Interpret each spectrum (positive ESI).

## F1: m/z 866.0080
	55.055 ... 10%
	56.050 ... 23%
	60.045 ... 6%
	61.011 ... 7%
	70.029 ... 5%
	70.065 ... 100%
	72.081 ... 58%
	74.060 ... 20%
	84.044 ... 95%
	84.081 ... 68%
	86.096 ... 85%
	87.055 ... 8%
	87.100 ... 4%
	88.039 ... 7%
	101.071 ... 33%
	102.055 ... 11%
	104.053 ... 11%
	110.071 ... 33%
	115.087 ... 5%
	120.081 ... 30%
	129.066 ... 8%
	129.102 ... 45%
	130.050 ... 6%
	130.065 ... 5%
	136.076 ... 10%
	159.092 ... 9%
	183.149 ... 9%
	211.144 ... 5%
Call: By mass alone: 159.092 C10H11N2+, 136.076 C8H10NO+, 130.065 C9H8N+, 130.050 C5H8NO3+, 129.102 C6H13N2O+, 129.066 C5H9N2O2+, 120.081 C8H10N+, 110.071 C5H8N3+, 102.055 C4H8NO2+, 101.071 C4H9N2O+, 88.039 C3H6NO2+, 87.055 C3H7N2O+, 86.096 C5H12N+, 84.081 C5H10N+, 84.044 C4H6NO+, 74.060 C3H8NO+, 72.081 C4H10N+, 70.065 C4H8N+, 60.045 C2H6NO+, 56.050 C3H6N+, 55.055 C4H7+. tR 5.3 min.

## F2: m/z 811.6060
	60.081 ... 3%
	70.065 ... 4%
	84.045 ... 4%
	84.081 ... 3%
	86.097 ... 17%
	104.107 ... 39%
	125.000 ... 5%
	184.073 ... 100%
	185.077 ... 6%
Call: By mass alone: 104.107 C5H14NO+, 86.097 C5H12N+. tR 6.0 min.

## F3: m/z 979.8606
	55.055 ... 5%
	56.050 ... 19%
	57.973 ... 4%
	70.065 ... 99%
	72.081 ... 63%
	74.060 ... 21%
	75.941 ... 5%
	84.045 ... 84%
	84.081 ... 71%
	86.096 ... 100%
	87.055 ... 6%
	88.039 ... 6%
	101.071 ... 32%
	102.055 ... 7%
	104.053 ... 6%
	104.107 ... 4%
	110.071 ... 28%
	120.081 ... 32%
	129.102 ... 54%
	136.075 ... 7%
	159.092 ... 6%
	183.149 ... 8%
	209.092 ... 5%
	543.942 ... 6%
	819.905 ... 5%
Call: By mass alone: 159.092 C10H11N2+, 129.102 C6H13N2O+, 120.081 C8H10N+, 110.071 C5H8N3+, 102.055 C4H8NO2+, 101.071 C4H9N2O+, 88.039 C3H6NO2+, 87.055 C3H7N2O+, 86.096 C5H12N+, 84.081 C5H10N+, 84.045 C4H6NO+, 74.060 C3H8NO+, 72.081 C4H10N+, 70.065 C4H8N+, 56.050 C3H6N+, 55.055 C4H7+. tR 5.9 min.

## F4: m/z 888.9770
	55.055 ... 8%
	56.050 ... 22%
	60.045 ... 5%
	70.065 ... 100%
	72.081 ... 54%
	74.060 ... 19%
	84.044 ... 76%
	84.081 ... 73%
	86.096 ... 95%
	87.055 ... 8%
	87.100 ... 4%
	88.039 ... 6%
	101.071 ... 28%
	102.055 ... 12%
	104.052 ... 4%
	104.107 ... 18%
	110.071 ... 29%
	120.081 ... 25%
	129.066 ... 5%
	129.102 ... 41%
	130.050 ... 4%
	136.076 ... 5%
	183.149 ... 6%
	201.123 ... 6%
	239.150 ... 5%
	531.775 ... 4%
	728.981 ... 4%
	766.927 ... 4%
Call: By mass alone: 136.076 C8H10NO+, 129.102 C6H13N2O+, 129.066 C5H9N2O2+, 120.081 C8H10N+, 110.071 C5H8N3+, 104.107 C5H14NO+, 102.055 C4H8NO2+, 101.071 C4H9N2O+, 88.039 C3H6NO2+, 87.055 C3H7N2O+, 86.096 C5H12N+, 84.081 C5H10N+, 84.044 C4H6NO+, 74.060 C3H8NO+, 72.081 C4H10N+, 70.065 C4H8N+, 60.045 C2H6NO+, 56.050 C3H6N+, 55.055 C4H7+. tR 5.8 min.

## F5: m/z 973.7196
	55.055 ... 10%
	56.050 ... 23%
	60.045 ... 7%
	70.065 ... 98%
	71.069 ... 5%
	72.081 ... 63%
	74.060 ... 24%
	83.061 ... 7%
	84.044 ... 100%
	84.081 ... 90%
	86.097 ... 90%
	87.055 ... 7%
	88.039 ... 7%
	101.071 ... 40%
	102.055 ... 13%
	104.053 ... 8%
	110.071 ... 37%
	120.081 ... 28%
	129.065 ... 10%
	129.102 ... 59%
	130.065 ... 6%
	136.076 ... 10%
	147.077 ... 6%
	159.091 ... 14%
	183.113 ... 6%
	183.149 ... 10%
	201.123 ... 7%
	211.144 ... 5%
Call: By mass alone: 159.091 C10H11N2+, 147.077 C5H11N2O3+, 136.076 C8H10NO+, 130.065 C9H8N+, 129.102 C6H13N2O+, 129.065 C5H9N2O2+, 120.081 C8H10N+, 110.071 C5H8N3+, 102.055 C4H8NO2+, 101.071 C4H9N2O+, 88.039 C3H6NO2+, 87.055 C3H7N2O+, 86.097 C5H12N+, 84.081 C5H10N+, 84.044 C4H6NO+, 83.061 C4H7N2+, 74.060 C3H8NO+, 72.081 C4H10N+, 70.065 C4H8N+, 60.045 C2H6NO+, 56.050 C3H6N+, 55.055 C4H7+. tR 5.3 min.

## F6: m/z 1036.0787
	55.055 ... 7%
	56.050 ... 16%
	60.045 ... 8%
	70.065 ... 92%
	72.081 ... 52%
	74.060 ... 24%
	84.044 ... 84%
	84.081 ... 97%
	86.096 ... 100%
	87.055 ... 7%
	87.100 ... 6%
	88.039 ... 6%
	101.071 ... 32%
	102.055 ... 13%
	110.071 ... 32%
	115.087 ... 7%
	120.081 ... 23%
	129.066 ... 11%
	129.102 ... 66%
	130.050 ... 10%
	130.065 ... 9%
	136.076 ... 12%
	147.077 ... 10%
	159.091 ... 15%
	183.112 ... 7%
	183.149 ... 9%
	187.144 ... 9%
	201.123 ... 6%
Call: By mass alone: 159.091 C10H11N2+, 147.077 C5H11N2O3+, 136.076 C8H10NO+, 130.065 C9H8N+, 130.050 C5H8NO3+, 129.102 C6H13N2O+, 129.066 C5H9N2O2+, 120.081 C8H10N+, 115.087 C5H11N2O+, 110.071 C5H8N3+, 102.055 C4H8NO2+, 101.071 C4H9N2O+, 88.039 C3H6NO2+, 87.055 C3H7N2O+, 86.096 C5H12N+, 84.081 C5H10N+, 84.044 C4H6NO+, 74.060 C3H8NO+, 72.081 C4H10N+, 70.065 C4H8N+, 60.045 C2H6NO+, 56.050 C3H6N+, 55.055 C4H7+. tR 5.3 min.

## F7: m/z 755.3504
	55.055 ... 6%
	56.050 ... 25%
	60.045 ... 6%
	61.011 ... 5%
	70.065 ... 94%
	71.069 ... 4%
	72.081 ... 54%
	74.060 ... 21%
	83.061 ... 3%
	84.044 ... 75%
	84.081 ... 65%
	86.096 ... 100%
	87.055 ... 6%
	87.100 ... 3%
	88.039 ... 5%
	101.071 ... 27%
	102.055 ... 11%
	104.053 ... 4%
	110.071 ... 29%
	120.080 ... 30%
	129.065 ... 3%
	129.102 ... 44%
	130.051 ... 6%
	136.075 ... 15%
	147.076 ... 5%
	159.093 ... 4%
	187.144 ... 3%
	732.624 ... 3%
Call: By mass alone: 147.076 C5H11N2O3+, 136.075 C8H10NO+, 130.051 C5H8NO3+, 129.102 C6H13N2O+, 120.080 C8H10N+, 110.071 C5H8N3+, 102.055 C4H8NO2+, 101.071 C4H9N2O+, 87.055 C3H7N2O+, 86.096 C5H12N+, 84.081 C5H10N+, 84.044 C4H6NO+, 74.060 C3H8NO+, 72.081 C4H10N+, 70.065 C4H8N+, 60.045 C2H6NO+, 56.050 C3H6N+, 55.055 C4H7+. tR 5.3 min.

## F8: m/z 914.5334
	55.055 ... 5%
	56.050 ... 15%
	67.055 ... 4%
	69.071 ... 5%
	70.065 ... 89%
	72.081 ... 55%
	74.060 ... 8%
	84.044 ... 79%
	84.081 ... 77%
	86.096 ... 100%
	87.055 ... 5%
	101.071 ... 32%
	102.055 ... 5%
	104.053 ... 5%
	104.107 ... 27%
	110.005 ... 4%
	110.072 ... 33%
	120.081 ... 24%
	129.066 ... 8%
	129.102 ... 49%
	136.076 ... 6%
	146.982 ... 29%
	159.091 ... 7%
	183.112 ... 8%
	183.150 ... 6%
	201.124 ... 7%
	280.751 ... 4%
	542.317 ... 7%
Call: By mass alone: 159.091 C10H11N2+, 136.076 C8H10NO+, 129.102 C6H13N2O+, 129.066 C5H9N2O2+, 120.081 C8H10N+, 110.072 C5H8N3+, 104.107 C5H14NO+, 101.071 C4H9N2O+, 87.055 C3H7N2O+, 86.096 C5H12N+, 84.081 C5H10N+, 84.044 C4H6NO+, 74.060 C3H8NO+, 72.081 C4H10N+, 70.065 C4H8N+, 69.071 C5H9+, 56.050 C3H6N+, 55.055 C4H7+. tR 5.9 min.
